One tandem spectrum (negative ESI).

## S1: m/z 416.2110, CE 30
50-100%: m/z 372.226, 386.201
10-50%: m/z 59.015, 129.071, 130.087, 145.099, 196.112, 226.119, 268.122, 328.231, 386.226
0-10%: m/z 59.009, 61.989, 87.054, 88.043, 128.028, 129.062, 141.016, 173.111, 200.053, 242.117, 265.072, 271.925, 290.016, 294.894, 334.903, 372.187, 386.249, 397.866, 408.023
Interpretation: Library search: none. No formula scored well. Precursor loses CH2O to 386.201. Small ions: 59.015 C2H3O2-. The spectrum may be mixed. RT = 396 s

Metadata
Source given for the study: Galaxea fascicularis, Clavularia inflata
Mass spectrometer: ABI Sciex 6600 TripleTOF
Time: 72 h
Method: HILIC, negative mode
Material: whole coral holobiont
Treatment: control (27 °C)
Study: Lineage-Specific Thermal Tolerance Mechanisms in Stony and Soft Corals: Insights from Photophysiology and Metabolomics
